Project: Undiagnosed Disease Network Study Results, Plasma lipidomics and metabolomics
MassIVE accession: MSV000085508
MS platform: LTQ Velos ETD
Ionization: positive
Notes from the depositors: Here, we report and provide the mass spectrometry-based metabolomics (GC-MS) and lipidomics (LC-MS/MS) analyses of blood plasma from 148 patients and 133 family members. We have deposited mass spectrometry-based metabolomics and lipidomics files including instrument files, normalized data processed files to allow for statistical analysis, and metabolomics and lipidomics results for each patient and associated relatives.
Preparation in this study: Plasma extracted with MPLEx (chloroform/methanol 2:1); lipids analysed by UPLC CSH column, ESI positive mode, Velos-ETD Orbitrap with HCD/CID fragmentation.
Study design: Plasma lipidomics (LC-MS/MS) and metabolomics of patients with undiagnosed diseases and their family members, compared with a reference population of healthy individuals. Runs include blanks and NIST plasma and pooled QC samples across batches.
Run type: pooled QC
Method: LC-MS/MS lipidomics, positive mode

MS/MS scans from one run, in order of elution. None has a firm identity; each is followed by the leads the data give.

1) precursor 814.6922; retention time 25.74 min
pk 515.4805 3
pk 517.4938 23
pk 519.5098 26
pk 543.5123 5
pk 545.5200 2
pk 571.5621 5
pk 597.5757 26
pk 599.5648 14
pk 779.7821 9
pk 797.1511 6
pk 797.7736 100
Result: Composition C51H92NO6+; not identified further. A better scan would help confirm this. Some main peaks are unassigned, so the spectrum may be mixed.

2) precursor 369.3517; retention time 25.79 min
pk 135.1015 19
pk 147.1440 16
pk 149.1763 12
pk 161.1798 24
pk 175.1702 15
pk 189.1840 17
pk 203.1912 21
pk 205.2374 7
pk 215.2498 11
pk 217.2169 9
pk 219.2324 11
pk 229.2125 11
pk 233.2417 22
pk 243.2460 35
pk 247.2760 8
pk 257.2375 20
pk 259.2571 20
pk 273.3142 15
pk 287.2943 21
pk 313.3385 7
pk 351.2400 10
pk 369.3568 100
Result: Small ions: 135.1015 C6H15O3+.

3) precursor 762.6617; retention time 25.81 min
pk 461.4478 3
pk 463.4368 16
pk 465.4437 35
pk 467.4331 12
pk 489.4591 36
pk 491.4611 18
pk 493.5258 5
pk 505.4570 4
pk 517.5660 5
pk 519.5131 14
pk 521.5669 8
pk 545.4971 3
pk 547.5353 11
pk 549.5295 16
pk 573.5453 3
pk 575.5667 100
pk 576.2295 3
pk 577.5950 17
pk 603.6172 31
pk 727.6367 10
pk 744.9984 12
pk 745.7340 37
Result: Tentative composition C47H88NO6+.

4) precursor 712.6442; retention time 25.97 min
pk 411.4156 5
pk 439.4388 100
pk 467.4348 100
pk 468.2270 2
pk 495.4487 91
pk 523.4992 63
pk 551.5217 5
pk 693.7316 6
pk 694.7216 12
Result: Tentative composition C43H86NO6+. Class: Glycerolipids.

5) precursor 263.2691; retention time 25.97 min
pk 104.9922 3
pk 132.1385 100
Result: Tentative composition C14H35N2O2+.
Peak formulas, by exact mass: 132.1385 = C7H18NO+ (loss of C7H17NO)

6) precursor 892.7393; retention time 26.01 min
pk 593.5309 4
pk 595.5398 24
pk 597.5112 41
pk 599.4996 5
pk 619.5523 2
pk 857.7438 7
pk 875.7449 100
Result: Tentative composition C57H98NO6+. A better scan would help confirm this.

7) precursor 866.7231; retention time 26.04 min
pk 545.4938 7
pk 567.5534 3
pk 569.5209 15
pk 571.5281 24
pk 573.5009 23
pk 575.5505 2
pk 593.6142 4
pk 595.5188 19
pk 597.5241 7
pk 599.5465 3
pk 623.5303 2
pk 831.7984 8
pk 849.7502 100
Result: Tentative composition C55H96NO6+. A better scan would help confirm this. Some main peaks are unassigned, so the spectrum may be mixed.

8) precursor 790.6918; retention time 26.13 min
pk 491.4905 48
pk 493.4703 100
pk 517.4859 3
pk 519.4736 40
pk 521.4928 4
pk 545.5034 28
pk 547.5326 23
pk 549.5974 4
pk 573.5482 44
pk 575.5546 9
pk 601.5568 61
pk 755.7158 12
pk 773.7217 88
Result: Composition C49H92NO6+; not identified further. A better scan would help confirm this.

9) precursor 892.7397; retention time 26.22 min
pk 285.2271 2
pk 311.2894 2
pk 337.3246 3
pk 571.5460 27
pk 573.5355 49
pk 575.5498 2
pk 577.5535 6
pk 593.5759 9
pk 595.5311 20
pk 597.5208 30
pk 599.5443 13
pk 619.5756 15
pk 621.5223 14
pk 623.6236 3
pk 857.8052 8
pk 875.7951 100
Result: Tentative composition C57H98NO6+.

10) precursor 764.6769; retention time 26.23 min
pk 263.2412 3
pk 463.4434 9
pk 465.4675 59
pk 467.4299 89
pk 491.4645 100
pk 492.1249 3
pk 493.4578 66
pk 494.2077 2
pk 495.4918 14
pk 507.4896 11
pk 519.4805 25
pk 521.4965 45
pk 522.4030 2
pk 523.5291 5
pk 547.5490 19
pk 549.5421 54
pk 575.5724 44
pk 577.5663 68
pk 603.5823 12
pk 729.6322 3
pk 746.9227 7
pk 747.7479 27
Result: Composition C47H90NO6+; not identified further. A better scan would help confirm this.

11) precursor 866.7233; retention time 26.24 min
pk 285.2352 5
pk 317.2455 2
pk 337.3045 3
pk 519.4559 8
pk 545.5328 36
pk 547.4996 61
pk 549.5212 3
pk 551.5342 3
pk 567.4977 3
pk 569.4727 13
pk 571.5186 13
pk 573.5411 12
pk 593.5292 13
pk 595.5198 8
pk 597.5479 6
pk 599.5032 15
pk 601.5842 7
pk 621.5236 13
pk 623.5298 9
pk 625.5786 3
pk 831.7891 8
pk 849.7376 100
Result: Tentative composition C55H96NO6+.

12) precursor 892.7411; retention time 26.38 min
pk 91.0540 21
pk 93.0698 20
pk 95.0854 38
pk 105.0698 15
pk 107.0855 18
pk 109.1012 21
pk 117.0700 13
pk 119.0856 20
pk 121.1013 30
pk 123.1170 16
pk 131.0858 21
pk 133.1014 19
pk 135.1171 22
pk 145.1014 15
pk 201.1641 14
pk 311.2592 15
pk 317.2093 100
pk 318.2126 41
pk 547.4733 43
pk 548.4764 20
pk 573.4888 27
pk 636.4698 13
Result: Composition C57H98NO6+; not identified further. Class: Glycerolipids.
Peak formulas, by exact mass: 91.0540 = C7H7+; 93.0698 = C7H9+; 95.0854 = C7H11+; 105.0698 = C8H9+; 107.0855 = C8H11+; 109.1012 = C8H13+; 117.0700 = C9H9+; 119.0856 = C9H11+; 121.1013 = C9H13+; 123.1170 = C9H15+; 131.0858 = C10H11+; 133.1014 = C10H13+; 135.1171 = C10H15+; 145.1014 = C11H13+; 201.1641 = C15H21+; 311.2592 = C19H35O3+; 547.4733 = C35H63O4+; 573.4888 = C37H65O4+

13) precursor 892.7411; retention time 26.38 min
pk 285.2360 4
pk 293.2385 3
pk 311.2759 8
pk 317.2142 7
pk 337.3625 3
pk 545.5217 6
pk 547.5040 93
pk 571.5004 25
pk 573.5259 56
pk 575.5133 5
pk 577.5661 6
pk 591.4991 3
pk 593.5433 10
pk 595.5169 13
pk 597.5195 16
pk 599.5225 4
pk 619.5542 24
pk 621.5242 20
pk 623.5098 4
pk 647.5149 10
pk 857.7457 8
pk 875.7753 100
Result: Tentative composition C57H98NO6+. A better scan would help confirm this.

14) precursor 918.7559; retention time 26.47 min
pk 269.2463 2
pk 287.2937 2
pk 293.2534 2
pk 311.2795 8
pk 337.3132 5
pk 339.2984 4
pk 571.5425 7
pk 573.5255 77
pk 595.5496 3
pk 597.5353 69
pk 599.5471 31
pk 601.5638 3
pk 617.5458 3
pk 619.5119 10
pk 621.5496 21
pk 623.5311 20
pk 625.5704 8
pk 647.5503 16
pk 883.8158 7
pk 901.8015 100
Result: Tentative composition C59H100NO6+.
Peak formulas, by exact mass: 571.5425 = C39H71O2+; 573.5255 = C38H69O3+; 619.5119 = C42H67O3+; 621.5496 = C42H71NO2+•; 625.5704 = C46H73+; 647.5503 = C40H73NO5+•

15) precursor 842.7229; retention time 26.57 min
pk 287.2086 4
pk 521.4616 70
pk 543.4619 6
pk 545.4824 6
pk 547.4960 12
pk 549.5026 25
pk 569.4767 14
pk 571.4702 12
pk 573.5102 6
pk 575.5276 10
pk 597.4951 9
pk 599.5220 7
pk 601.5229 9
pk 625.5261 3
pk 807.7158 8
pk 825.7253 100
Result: Composition C53H96NO6+; not identified further. Class: Glycerolipids. A better scan would help confirm this.
Peak formulas, by exact mass: 521.4616 = C36H59NO+•; 543.4619 = C32H63O6+; 549.5026 = C39H65O+; 569.4767 = C34H65O6+; 571.4702 = C37H63O4+; 573.5102 = C34H69O6+; 599.5220 = C36H71O6+; 825.7253 = C53H95NO5+•

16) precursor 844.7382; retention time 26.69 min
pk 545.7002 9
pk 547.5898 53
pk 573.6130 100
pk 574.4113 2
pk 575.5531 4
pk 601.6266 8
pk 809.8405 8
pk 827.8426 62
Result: Composition C53H98NO6+; not identified further. A better scan would help confirm this.

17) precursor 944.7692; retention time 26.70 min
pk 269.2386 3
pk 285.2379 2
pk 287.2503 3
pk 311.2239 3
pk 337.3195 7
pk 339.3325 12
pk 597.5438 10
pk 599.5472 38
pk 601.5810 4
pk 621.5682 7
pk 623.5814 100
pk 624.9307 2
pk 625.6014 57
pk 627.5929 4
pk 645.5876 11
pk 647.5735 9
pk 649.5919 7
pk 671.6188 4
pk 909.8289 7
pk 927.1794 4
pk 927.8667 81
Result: Tentative composition C61H102NO6+.

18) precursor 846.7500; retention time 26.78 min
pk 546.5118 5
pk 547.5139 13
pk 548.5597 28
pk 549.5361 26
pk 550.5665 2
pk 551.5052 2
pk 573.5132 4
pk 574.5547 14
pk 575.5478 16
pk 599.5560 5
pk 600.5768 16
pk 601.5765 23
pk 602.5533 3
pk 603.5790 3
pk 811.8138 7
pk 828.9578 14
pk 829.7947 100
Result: Tentative composition C53H98NO6+. The selected precursor is its M+2 isotope peak.

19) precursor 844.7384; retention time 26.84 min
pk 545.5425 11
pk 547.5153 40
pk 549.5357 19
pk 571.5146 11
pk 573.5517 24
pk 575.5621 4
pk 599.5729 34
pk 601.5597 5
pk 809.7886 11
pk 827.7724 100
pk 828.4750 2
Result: Composition C53H98NO6+; not identified further. A better scan would help confirm this.

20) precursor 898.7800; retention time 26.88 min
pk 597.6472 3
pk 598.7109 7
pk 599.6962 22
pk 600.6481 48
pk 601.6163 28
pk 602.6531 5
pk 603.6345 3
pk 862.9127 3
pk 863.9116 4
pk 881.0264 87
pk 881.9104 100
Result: Tentative composition C57H102NO6+. The selected precursor is its M+2 isotope peak.

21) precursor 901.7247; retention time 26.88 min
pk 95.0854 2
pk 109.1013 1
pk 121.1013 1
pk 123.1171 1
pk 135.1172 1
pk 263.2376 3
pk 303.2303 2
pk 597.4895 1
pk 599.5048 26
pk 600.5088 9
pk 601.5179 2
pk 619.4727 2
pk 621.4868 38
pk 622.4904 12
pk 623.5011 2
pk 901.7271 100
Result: Tentative composition C57H98NaO6+.
Peak formulas, by exact mass: 95.0854 = C7H11+; 263.2376 = C18H31O+; 303.2303 = C18H32NaO2+; 599.5048 = C39H67O4+; 901.7271 = C57H98NaO6+ (precursor)

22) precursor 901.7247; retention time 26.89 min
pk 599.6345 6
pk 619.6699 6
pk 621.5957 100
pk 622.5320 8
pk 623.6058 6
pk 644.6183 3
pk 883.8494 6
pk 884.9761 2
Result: Tentative composition C57H98NaO6+.
